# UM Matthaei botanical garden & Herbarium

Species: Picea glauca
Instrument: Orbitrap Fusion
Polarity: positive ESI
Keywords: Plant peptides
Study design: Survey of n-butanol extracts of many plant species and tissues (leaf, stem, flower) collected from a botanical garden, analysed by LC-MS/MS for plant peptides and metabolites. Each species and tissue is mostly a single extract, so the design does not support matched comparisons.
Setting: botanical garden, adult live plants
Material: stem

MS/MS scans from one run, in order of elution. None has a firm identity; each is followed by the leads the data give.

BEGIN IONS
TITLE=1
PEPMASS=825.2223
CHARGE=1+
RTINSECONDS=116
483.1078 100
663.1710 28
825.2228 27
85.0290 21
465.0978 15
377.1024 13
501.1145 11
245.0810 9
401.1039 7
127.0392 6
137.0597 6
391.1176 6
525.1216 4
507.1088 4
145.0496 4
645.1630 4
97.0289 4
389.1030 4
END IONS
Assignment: Tentative composition C40H41O19+. (p = 0.59).
Peak formulas, by exact mass: m/z 825.2228 precursor; m/z 663.1710 C34H31O14+; m/z 507.1088 C30H19O8+; m/z 483.1078 C28H19O8+; m/z 465.0978 C28H17O7+; m/z 401.1039 C24H17O6+; m/z 391.1176 C23H19O6+; m/z 377.1024 C22H17O6+; m/z 245.0810 C14H13O4+; m/z 137.0597 C8H9O2+; m/z 127.0392 C6H7O3+; m/z 85.0290 C4H5O2+

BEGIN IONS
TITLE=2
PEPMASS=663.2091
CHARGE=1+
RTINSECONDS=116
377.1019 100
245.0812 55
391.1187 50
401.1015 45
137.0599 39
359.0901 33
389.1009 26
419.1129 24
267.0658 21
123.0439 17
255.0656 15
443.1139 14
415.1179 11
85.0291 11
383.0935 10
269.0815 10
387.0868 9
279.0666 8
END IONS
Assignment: Low-mass fragments fit 85.0291 C4H5O2+. Ranked ion formulas (unconfirmed): C35H35O13+ (100% of fragment height). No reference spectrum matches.

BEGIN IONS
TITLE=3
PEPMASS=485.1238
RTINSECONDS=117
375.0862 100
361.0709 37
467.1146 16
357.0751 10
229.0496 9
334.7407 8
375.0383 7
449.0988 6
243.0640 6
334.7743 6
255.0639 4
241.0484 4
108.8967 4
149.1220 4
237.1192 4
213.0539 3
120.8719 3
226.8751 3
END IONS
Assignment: Tentative composition C28H21O8+. (p = 0.79).
Peak formulas, by exact mass: m/z 467.1146 C28H19O7+ (loss of H2O); m/z 375.0862 C22H15O6+; m/z 361.0709 C21H13O6+; m/z 357.0751 C22H13O5+; m/z 229.0496 C13H9O4+

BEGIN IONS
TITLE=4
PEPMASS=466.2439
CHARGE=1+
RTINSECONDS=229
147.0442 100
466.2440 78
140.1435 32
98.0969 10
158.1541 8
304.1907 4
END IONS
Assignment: C24H36NO8+; most likely C24H35NO8 as [M+H]+. No structure assigned. Likely class: Organooxygen compounds. (p = 0.76).
Peak formulas, by exact mass: m/z 466.2440 precursor; m/z 304.1907 C18H26NO3+; m/z 158.1541 C9H20NO+; m/z 147.0442 C9H7O2+; m/z 140.1435 C9H18N+; m/z 98.0969 C6H12N+
Possible structures for C24H35NO8 [M+H]+ (probability): 0.14 CC(CC1CCCCN1C)OC(=O)C=Cc1ccc(OC2OC(CO)C(O)C(O)C2O)cc1 (in silico); 0.86 other

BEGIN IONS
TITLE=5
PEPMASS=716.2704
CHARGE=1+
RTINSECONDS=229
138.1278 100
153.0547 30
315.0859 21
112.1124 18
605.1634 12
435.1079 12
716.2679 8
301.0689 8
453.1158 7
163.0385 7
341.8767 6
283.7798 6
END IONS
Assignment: Low-mass fragments fit 153.0547 C8H9O3+, 138.1278 C9H16N+, 112.1124 C7H14N+. Ranked ion formulas (unconfirmed): C37H43NNaO12+ (89% of fragment height). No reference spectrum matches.

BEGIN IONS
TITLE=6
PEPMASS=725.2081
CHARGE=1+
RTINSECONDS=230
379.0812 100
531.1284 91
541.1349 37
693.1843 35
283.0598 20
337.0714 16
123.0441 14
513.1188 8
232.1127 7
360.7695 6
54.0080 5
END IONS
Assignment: C36H37O16+; most likely C36H36O16 as [M+H]+. No structure assigned. This scan alone may not settle the call. (p = 0.86).
Peak formulas, by exact mass: m/z 693.1843 C35H33O15+ (loss of CH4O); m/z 541.1349 C27H25O12+; m/z 531.1284 C29H23O10+; m/z 513.1188 C29H21O9+; m/z 379.0812 C21H15O7+; m/z 337.0714 C19H13O6+; m/z 283.0598 C16H11O5+; m/z 123.0441 C7H7O2+
Possible structures for C36H36O16 [M+H]+ (probability): 0.07 OCC1OC(OC2Cc3c(O)cc(O)c(C4c5c(O)cc(O)cc5OC(c5ccc(O)cc5)C4O)c3OC2c2ccc(O)c(O)c2)C(O)C(O)C1O; 0.03 OCC1OC(OC2C(c3ccc(O)cc3)Oc3cc(O)cc(O)c3C2c2c(O)cc(O)c3c2OC(c2ccc(O)c(O)c2)C(O)C3)C(O)C(O)C1O; 0.90 other

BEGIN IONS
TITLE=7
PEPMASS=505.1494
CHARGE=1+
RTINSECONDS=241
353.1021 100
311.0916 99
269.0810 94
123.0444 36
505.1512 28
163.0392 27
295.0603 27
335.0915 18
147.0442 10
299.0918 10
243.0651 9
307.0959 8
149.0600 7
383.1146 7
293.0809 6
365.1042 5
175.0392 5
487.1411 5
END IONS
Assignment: C28H25O9+; most likely C28H24O9 as [M+H]+. No structure assigned. (p = 0.87).
Peak formulas, by exact mass: m/z 505.1512 precursor; m/z 487.1411 C28H23O8+ (loss of H2O); m/z 383.1146 C21H19O7+; m/z 365.1042 C21H17O6+; m/z 353.1021 C20H17O6+; m/z 335.0915 C20H15O5+; m/z 311.0916 C18H15O5+; m/z 307.0959 C19H15O4+; m/z 299.0918 C17H15O5+; m/z 295.0603 C17H11O5+; m/z 293.0809 C18H13O4+; m/z 269.0810 C16H13O4+; m/z 243.0651 C14H11O4+; m/z 175.0392 C10H7O3+; m/z 163.0392 C9H7O3+; m/z 149.0600 C9H9O2+; m/z 147.0442 C9H7O2+; m/z 123.0444 C7H7O2+

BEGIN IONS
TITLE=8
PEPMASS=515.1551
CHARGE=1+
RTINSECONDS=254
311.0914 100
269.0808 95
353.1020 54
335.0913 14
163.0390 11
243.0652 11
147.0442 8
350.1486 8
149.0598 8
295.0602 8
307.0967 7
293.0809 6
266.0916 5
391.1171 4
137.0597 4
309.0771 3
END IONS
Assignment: C26H27O11+; most likely C26H26O11 as [M+H]+. No structure assigned. (p = 0.86).
Peak formulas, by exact mass: m/z 391.1171 C23H19O6+; m/z 353.1020 C20H17O6+; m/z 335.0913 C20H15O5+; m/z 311.0914 C18H15O5+; m/z 307.0967 C19H15O4+; m/z 295.0602 C17H11O5+; m/z 293.0809 C18H13O4+; m/z 269.0808 C16H13O4+; m/z 243.0652 C14H11O4+; m/z 163.0390 C9H7O3+; m/z 149.0598 C9H9O2+; m/z 147.0442 C9H7O2+

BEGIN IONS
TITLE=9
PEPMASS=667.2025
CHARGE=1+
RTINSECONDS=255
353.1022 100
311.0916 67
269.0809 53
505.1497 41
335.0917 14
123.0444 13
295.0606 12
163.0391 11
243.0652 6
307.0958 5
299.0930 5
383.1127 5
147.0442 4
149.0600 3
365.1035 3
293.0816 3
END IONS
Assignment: Tentative composition C34H35O14+. (p = 0.83).
Peak formulas, by exact mass: m/z 505.1497 C28H25O9+; m/z 383.1127 C21H19O7+; m/z 353.1022 C20H17O6+; m/z 335.0917 C20H15O5+; m/z 311.0916 C18H15O5+; m/z 307.0958 C19H15O4+; m/z 299.0930 C17H15O5+; m/z 295.0606 C17H11O5+; m/z 269.0809 C16H13O4+; m/z 243.0652 C14H11O4+; m/z 163.0391 C9H7O3+; m/z 123.0444 C7H7O2+

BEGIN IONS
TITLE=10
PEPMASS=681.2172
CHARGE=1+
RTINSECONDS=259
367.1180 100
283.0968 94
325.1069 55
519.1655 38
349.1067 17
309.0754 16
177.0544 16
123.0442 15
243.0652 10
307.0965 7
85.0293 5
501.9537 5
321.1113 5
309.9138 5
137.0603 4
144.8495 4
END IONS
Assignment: Tentative composition C35H37O14+. Another ion of the same compound would help confirm this. (p = 0.81).
Peak formulas, by exact mass: m/z 519.1655 C29H27O9+; m/z 367.1180 C21H19O6+; m/z 349.1067 C21H17O5+; m/z 325.1069 C19H17O5+; m/z 321.1113 C20H17O4+; m/z 309.0754 C18H13O5+; m/z 307.0965 C19H15O4+; m/z 283.0968 C17H15O4+; m/z 243.0652 C14H11O4+; m/z 177.0544 C10H9O3+; m/z 137.0603 C8H9O2+; m/z 123.0442 C7H7O2+; m/z 85.0293 C4H5O2+

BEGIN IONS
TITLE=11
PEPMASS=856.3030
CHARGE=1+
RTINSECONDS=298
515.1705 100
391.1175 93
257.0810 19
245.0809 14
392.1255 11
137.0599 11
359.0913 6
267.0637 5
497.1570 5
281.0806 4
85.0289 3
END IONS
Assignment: Tentative composition C42H50NO18+. (p = 0.51).
Peak formulas, by exact mass: m/z 515.1705 C30H27O8+; m/z 392.1255 C23H20O6+•; m/z 391.1175 C23H19O6+; m/z 359.0913 C22H15O5+; m/z 281.0806 C17H13O4+; m/z 257.0810 C15H13O4+; m/z 245.0809 C14H13O4+; m/z 137.0599 C8H9O2+

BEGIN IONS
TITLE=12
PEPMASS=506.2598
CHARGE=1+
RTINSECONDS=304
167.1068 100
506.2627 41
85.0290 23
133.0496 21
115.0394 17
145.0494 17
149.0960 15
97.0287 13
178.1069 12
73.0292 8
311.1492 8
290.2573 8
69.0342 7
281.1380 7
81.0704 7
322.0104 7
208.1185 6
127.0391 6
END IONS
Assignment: Tentative composition C23H40NO11+. (p = 0.88).
Peak formulas, by exact mass: m/z 506.2627 precursor; m/z 311.1492 C16H23O6+; m/z 281.1380 C15H21O5+; m/z 208.1185 C8H18NO5+; m/z 178.1069 C7H16NO4+; m/z 167.1068 C10H15O2+; m/z 149.0960 C10H13O+; m/z 145.0494 C6H9O4+; m/z 133.0496 C5H9O4+; m/z 127.0391 C6H7O3+; m/z 115.0394 C5H7O3+; m/z 97.0287 C5H5O2+; m/z 85.0290 C4H5O2+; m/z 81.0704 C6H9+; m/z 73.0292 C3H5O2+; m/z 69.0342 C4H5O+

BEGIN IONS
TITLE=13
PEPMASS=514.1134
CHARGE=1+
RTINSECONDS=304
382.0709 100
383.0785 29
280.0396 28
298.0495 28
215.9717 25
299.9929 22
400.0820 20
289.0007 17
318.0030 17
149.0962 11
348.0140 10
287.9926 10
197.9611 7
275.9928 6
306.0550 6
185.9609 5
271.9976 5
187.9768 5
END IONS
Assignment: Losses from the precursor: C5H8O4 to 382.0709. Low-mass fragments fit 149.0962 C10H13O+. Formula: undetermined. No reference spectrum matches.

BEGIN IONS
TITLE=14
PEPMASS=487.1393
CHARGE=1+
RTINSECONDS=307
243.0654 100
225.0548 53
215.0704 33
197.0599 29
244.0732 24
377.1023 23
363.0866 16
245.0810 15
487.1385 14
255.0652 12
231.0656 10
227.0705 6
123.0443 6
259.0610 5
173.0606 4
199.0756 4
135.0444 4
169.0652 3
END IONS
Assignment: Tentatively cassigarol E, Oc1cc(O)cc(C=Cc2ccc3c(c2)OC(c2ccc(O)c(O)c2)C(c2cc(O)cc(O)c2)O3)c1 or a related isomer (C28H22O8, [M+H]+). (p = 0.51).
Peak formulas, by exact mass: m/z 487.1385 precursor; m/z 377.1023 C22H17O6+; m/z 363.0866 C21H15O6+; m/z 259.0610 C14H11O5+; m/z 255.0652 C15H11O4+; m/z 245.0810 C14H13O4+; m/z 244.0732 C14H12O4+•; m/z 243.0654 C14H11O4+; m/z 231.0656 C13H11O4+; m/z 227.0705 C14H11O3+; m/z 225.0548 C14H9O3+; m/z 215.0704 C13H11O3+; m/z 197.0599 C13H9O2+; m/z 173.0606 C11H9O2+; m/z 123.0443 C7H7O2+
Possible structures for C28H22O8 [M+H]+ (probability): 0.10 cassigarol E, Oc1cc(O)cc(C=Cc2ccc3c(c2)OC(c2ccc(O)c(O)c2)C(c2cc(O)cc(O)c2)O3)c1; 0.10 Maackin, Oc1cc(O)cc(C=Cc2ccc3c(c2)OC(c2cc(O)cc(O)c2)C(c2ccc(O)c(O)c2)O3)c1; 0.80 other

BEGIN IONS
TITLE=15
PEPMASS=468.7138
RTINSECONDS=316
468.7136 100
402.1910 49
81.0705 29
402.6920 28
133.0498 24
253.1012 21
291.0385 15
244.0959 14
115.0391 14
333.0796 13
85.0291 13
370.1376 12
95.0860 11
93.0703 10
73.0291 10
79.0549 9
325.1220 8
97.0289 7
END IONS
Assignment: Low-mass fragments fit 115.0391 C5H7O3+, 97.0289 C5H5O2+, 95.0860 C7H11+, 93.0703 C7H9+, 85.0291 C4H5O2+, 81.0705 C6H9+, 79.0549 C6H7+, 73.0291 C3H5O2+. Formula: undetermined. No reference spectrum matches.

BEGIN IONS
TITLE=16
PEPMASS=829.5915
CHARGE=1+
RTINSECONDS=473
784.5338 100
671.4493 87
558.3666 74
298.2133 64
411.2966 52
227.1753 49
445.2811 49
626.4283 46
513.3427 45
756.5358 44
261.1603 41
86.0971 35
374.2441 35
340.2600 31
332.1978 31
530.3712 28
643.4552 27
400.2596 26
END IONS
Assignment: Losses from the precursor: C2H7N to 784.5338. Low-mass fragments fit 86.0971 C5H12N+. Formula: undetermined. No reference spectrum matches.

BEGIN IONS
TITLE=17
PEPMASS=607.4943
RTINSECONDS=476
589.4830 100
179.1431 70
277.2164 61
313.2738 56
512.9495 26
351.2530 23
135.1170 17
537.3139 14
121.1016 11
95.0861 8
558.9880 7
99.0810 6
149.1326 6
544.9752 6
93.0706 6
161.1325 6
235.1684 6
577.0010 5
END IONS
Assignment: Tentative composition C37H67O6+.
Peak formulas, by exact mass: m/z 589.4830 C37H65O5+ (loss of H2O); m/z 351.2530 C21H35O4+; m/z 313.2738 C19H37O3+; m/z 277.2164 C18H29O2+; m/z 235.1684 C15H23O2+; m/z 179.1431 C12H19O+; m/z 161.1325 C12H17+; m/z 149.1326 C11H17+; m/z 135.1170 C10H15+; m/z 121.1016 C9H13+; m/z 99.0810 C6H11O+; m/z 95.0861 C7H11+; m/z 93.0706 C7H9+

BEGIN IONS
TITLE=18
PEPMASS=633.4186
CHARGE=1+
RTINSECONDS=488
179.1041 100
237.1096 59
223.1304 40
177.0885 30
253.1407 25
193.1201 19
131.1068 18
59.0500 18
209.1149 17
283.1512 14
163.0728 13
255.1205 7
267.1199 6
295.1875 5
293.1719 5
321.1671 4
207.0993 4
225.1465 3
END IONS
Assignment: Low-mass fragments fit 131.1068 C7H15O2+, 59.0500 C3H7O+. Formula: undetermined. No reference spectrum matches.
